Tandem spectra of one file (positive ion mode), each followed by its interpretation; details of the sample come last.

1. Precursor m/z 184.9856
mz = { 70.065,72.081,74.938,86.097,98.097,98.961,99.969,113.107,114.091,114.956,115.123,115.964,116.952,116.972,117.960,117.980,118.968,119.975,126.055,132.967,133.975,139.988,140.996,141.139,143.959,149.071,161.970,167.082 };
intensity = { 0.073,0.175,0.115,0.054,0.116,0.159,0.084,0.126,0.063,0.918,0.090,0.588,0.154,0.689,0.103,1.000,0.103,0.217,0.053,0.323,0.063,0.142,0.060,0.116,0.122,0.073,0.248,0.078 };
Reads as inorganic or metal-containing ion. This scan alone may not settle the call. Elutes at 408 s.

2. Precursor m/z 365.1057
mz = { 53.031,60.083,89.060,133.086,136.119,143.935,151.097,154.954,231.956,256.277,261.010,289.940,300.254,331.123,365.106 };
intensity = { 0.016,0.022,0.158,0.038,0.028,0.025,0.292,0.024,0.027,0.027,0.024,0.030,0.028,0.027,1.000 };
Ion C12H22NaO11+, likely [M+Na]+ of C12H22O11; structure open. This scan alone may not settle the call. Elutes at 396 s.
Annotated peaks: 89.060 C4H9O2+ | 133.086 C6H13O3+ | 151.097 C6H15O4+ | 365.106 C12H22NaO11+ (precursor)

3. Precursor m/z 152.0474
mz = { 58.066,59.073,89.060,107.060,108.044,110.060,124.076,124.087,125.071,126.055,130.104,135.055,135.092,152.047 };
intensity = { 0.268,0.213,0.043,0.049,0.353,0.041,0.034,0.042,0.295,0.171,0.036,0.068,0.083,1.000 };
Best ion formula, uncertain: C6H11KNO+. Another ion of the same compound would help confirm this. Elutes at 400 s.

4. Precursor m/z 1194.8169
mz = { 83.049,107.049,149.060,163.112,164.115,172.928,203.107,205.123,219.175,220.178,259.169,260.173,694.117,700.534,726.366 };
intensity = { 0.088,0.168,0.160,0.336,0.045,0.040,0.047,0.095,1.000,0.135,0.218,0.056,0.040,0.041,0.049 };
[M+NH4]+ of C73H108O12, probably Antioxidant 1010, CC(C)(C)c1cc(CCC(=O)OCC(COC(=O)CCc2cc(C(C)(C)C)c(O)c(C(C)(C)C)c2)(COC(=O)CCc2cc(C(C)(C)C)c(O)c(C(C)(C)C)c2)COC(=O)CCc2cc(C(C)(C)C)c(O)c(C(C)(C)C)c2)cc(C(C)(C)C)c1O. Elutes at 393 s.
Possible structures for C73H108O12 [M+NH4]+ (probability): Antioxidant 1010, CC(C)(C)c1cc(CCC(=O)OCC(COC(=O)CCc2cc(C(C)(C)C)c(O)c(C(C)(C)C)c2)(COC(=O)CCc2cc(C(C)(C)C)c(O)c(C(C)(C)C)c2)COC(=O)CCc2cc(C(C)(C)C)c(O)c(C(C)(C)C)c2)cc(C(C)(C)C)c1O (71%) | other (29%)
Annotated peaks: 83.049 C5H7O+ | 107.049 C7H7O+ hydroxybenzyl | 149.060 C9H9O2+ | 163.112 C11H15O+ | 203.107 C13H15O2+ | 205.123 C13H17O2+ | 219.175 C15H23O+ (*Cc1cc(C(C)(C)C)c(O)c(C(C)(C)C)c1) | 259.169 C17H23O2+ | 700.534 C39H74NO9+ | 726.366 C43H52NO9+

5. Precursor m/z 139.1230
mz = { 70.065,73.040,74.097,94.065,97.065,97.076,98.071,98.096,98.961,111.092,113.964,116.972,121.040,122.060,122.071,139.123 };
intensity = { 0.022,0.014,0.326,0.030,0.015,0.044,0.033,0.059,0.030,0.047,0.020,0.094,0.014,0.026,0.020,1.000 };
Best ion formula, uncertain: C8H15N2+. Elutes at 401 s.
Annotated peaks: 70.065 C4H8N+ (C4H7N lost) | 74.097 C4H12N+ (C4H3N lost) | 94.065 C6H8N+ (C2H7N lost) | 97.076 C5H9N2+ (C3H6 lost) | 98.096 C6H12N+ (C2H3N lost) | 111.092 C6H11N2+ (C2H4 lost) | 139.123 C8H15N2+ (precursor)

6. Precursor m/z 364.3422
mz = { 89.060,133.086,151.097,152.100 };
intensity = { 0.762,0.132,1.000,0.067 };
Tentatively 2-[2-(2-tetradecoxyethoxy)ethoxy]ethanol, CCCCCCCCCCCCCCOCCOCCOCCO or a related isomer (C20H42O4, [M+NH4]+). Elutes at 386 s.
Possible structures for C20H42O4 [M+NH4]+ (probability): 2-[2-(2-tetradecoxyethoxy)ethoxy]ethanol, CCCCCCCCCCCCCCOCCOCCOCCO (59%) | other (41%)
Annotated peaks: 151.097 C6H15O4+

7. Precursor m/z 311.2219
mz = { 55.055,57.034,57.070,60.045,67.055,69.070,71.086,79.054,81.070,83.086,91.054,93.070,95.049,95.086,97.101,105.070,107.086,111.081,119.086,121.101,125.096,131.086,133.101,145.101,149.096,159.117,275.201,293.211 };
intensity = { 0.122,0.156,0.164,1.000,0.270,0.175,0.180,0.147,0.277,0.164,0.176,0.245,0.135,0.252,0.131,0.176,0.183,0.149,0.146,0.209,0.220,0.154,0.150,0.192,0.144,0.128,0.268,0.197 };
The ion is C18H31O4+. Elutes at 411 s.
Annotated peaks: 55.055 C4H7+ | 57.034 C3H5O+ | 57.070 C4H9+ | 67.055 C5H7+ | 69.070 C5H9+ | 71.086 C5H11+ | 79.054 C6H7+ | 81.070 C6H9+ | 83.086 C6H11+ | 91.054 C7H7+ | 93.070 C7H9+ | 95.049 C6H7O+ | 95.086 C7H11+ | 97.101 C7H13+ | 105.070 C8H9+ | 107.086 C8H11+ | 111.081 C7H11O+ | 119.086 C9H11+ (C9H20O4 lost) | 121.101 C9H13+ (C9H18O4 lost) | 125.096 C8H13O+ (C10H18O3 lost) | 131.086 C10H11+ (C8H20O4 lost) | 133.101 C10H13+ (C8H18O4 lost) | 145.101 C11H13+ (C7H18O4 lost) | 149.096 C10H13O+ (C8H18O3 lost) | 159.117 C12H15+ (C6H16O4 lost) | 275.201 C18H27O2+ (2 H2O lost) | 293.211 C18H29O3+ (H2O lost)

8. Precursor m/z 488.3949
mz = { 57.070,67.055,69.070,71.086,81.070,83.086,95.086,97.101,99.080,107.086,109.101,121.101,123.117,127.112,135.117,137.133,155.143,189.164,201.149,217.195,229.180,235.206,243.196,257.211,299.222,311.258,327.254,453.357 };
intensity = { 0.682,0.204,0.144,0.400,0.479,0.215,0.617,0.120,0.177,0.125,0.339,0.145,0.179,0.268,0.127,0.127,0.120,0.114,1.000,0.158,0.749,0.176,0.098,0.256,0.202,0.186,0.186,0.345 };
Best ion formula, uncertain: C27H54NO6+. Elutes at 408 s.
Annotated peaks: 57.070 C4H9+ | 67.055 C5H7+ | 69.070 C5H9+ | 71.086 C5H11+ | 81.070 C6H9+ | 83.086 C6H11+ | 95.086 C7H11+ | 97.101 C7H13+ | 99.080 C6H11O+ | 107.086 C8H11+ | 109.101 C8H13+ | 121.101 C9H13+ | 123.117 C9H15+ | 127.112 C8H15O+ | 135.117 C10H15+ | 137.133 C10H17+ | 155.143 C10H19O+ | 189.164 C14H21+ | 201.149 C11H21O3+ | 217.195 C16H25+ | 229.180 C13H25O3+ | 235.206 C16H27O+ | 243.196 C14H27O3+ | 257.211 C15H29O3+ | 299.222 C17H31O4+ (C10H23NO2 lost) | 311.258 C19H35O3+ (C8H19NO3 lost) | 327.254 C19H35O4+ (C8H19NO2 lost) | 453.357 C27H49O5+ (H2O + NH3 lost)

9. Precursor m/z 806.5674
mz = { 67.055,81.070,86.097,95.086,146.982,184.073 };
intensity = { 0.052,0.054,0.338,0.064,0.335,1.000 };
Best ion formula, uncertain: C44H82NNaO8P+. Likely class: Glycerophospholipids. Elutes at 409 s.
Annotated peaks: 67.055 C5H7+ | 81.070 C6H9+ | 86.097 C5H12N+ | 95.086 C7H11+ | 146.982 C2H5NaO4P+

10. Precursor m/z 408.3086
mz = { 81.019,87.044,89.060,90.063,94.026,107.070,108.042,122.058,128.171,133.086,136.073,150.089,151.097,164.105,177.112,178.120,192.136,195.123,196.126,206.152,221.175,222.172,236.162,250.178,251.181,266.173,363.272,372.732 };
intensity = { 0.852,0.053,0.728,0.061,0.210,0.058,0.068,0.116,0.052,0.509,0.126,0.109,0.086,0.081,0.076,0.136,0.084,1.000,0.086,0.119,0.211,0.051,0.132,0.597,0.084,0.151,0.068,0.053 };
Best ion formula, uncertain: C22H43NNaO4+. Elutes at 399 s.
Annotated peaks: 81.019 CH5O4+ | 87.044 C4H7O2+ | 94.026 C3H5NNaO+ | 107.070 C4H11O3+ | 108.042 C4H7NNaO+ | 122.058 C5H9NNaO+ | 136.073 C6H11NNaO+ | 150.089 C7H13NNaO+ | 151.097 C6H15O4+ | 164.105 C8H15NNaO+ | 178.120 C9H17NNaO+ | 192.136 C10H19NNaO+ | 206.152 C11H21NNaO+ | 221.175 C11H25O4+ (C11H18NNa lost) | 236.162 C12H23NNaO2+ (C10H20O2 lost) | 250.178 C13H25NNaO2+ (C9H18O2 lost) | 266.173 C13H25NNaO3+ (C9H18O lost)

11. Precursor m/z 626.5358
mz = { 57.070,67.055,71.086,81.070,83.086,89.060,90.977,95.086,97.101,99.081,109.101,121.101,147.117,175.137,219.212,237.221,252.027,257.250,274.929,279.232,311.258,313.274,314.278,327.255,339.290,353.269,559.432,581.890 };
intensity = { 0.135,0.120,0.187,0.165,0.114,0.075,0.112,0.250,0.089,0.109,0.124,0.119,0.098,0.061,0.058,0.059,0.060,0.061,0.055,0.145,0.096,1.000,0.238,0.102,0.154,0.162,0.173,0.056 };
Ion C37H72NO6+, likely [M+NH4]+ of C37H68O6; structure open. Elutes at 394 s.
Annotated peaks: 57.070 C4H9+ | 67.055 C5H7+ | 71.086 C5H11+ | 81.070 C6H9+ | 83.086 C6H11+ | 95.086 C7H11+ | 97.101 C7H13+ | 99.081 C6H11O+ | 109.101 C8H13+ | 121.101 C9H13+ | 147.117 C11H15+ | 219.212 C16H27+ | 237.221 C16H29O+ | 279.232 C18H31O2+ | 311.258 C19H35O3+ | 313.274 C19H37O3+ | 327.255 C22H33NO+• | 339.290 C21H39O3+ | 353.269 C21H37O4+

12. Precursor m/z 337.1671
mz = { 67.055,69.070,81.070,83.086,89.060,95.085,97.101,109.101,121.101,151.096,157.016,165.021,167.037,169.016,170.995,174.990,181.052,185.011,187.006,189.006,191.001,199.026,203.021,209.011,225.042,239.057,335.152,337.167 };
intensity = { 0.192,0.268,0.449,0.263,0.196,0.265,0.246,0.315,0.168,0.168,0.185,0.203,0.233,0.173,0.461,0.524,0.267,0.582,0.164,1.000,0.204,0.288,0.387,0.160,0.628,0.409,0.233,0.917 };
Reads as metal adduct ion. This scan alone may not settle the call. Elutes at 389 s.

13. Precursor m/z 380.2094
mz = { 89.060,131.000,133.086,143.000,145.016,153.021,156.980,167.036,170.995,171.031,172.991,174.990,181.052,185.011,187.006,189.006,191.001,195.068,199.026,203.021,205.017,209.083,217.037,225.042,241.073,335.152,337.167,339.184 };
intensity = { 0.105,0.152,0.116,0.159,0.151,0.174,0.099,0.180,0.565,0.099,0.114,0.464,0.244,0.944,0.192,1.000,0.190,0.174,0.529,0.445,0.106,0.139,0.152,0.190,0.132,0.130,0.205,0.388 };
Reads as metal adduct ion. This scan alone may not settle the call. Elutes at 409 s.

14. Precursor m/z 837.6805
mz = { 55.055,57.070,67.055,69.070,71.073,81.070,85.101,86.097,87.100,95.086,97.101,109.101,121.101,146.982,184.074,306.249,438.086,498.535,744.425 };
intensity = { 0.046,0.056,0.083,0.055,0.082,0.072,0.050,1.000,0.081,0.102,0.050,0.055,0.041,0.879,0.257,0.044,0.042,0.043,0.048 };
By mass alone: 109.101 C8H13+, 95.086 C7H11+, 86.097 C5H12N+, 85.101 C6H13+, 81.070 C6H9+, 69.070 C5H9+, 67.055 C5H7+, 57.070 C4H9+. Elutes at 409 s.

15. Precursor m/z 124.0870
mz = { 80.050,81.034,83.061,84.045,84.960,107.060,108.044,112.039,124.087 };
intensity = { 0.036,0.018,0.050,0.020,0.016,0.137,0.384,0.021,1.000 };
Ion C6H10N3+, likely [M+H]+ of C6H9N3; structure open. Elutes at 412 s.

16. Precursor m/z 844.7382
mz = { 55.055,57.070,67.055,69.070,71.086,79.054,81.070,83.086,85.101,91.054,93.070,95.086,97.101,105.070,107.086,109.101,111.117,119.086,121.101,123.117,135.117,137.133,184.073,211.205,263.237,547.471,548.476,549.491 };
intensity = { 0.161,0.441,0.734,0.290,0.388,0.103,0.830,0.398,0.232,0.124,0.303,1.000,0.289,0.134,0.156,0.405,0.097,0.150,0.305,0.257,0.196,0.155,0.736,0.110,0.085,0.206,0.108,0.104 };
By mass alone: 137.133 C10H17+, 135.117 C10H15+, 123.117 C9H15+, 121.101 C9H13+, 119.086 C9H11+, 111.117 C8H15+, 109.101 C8H13+, 107.086 C8H11+, 105.070 C8H9+, 97.101 C7H13+, 95.086 C7H11+, 93.070 C7H9+, 91.054 C7H7+, 85.101 C6H13+, 83.086 C6H11+, 81.070 C6H9+, 79.054 C6H7+, 71.086 C5H11+, 69.070 C5H9+, 67.055 C5H7+, 55.055 C4H7+. Elutes at 413 s.

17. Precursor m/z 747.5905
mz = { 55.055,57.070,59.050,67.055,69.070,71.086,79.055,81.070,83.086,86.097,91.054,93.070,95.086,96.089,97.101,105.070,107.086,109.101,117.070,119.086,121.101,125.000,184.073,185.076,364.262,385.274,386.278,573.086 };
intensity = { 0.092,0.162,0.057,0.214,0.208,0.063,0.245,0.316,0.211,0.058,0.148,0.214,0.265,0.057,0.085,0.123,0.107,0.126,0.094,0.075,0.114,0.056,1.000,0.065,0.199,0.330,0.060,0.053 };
Tentative formulas, best first: C42H84O8P+ 0.78. The first would be C42H83O8P as [M+H]+. If C42H84O8P+: assigned ions: 385.274 C25H37O3+, 125.000 C2H6O4P+, 121.101 C9H13+, 119.086 C9H11+, 117.070 C9H9+, 109.101 C8H13+, 107.086 C8H11+, 105.070 C8H9+, 97.101 C7H13+, 95.086 C7H11+, 93.070 C7H9+, 91.054 C7H7+, 83.086 C6H11+, 81.070 C6H9+, 79.055 C6H7+, 71.086 C5H11+, 69.070 C5H9+, 67.055 C5H7+, 59.050 C3H7O+, 57.070 C4H9+, 55.055 C4H7+. Elutes at 413 s.

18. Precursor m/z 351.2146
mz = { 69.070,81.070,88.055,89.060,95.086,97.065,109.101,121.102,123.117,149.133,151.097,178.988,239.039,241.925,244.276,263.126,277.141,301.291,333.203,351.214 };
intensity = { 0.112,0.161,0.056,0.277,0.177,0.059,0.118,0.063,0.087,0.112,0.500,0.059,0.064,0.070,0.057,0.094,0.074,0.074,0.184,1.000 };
Best ion formula, uncertain: C18H32NaO5+. The call may need more than this one scan. Elutes at 411 s.
Annotated peaks: 69.070 C5H9+ | 81.070 C6H9+ | 95.086 C7H11+ | 97.065 C6H9O+ | 109.101 C8H13+ | 121.102 C9H13+ | 123.117 C9H15+ | 149.133 C11H17+ | 151.097 C6H15O4+ | 263.126 C13H20NaO4+ (C5H12O lost) | 277.141 C14H22NaO4+ (C4H10O lost) | 333.203 C18H30NaO4+ (H2O lost) | 351.214 C18H32NaO5+ (precursor)

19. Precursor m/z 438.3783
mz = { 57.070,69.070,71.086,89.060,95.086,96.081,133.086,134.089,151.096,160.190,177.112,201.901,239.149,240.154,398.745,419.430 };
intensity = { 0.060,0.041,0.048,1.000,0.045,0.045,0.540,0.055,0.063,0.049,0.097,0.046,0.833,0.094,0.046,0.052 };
Ion C23H52NO6+, likely [M+NH4]+ of C23H48O6; structure open. Elutes at 395 s.
Possible structures for C23H48O6 [M+NH4]+ (probability): 2-[2-[2-[2-(2-tridecoxyethoxy)ethoxy]ethoxy]ethoxy]ethanol, CCCCCCCCCCCCCOCCOCCOCCOCCOCCO (13%) | CCCCCCCCCCCC(C)OCCOCCOCCOCCOCCO (in silico) (8%) | CCCCCCCC(CCCCC)OCCOCCOCCOCCOCCO (3%) | other (76%)
Annotated peaks: 57.070 C4H9+ | 69.070 C5H9+ | 71.086 C5H11+ | 95.086 C7H11+ | 151.096 C6H15O4+ | 239.149 C10H23O6+ (C13H29N lost)

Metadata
Species: Homo sapiens
Mass spectrometer: Q Exactive
Material: human milk
Keywords: Human milk, Breastmilk
Accession: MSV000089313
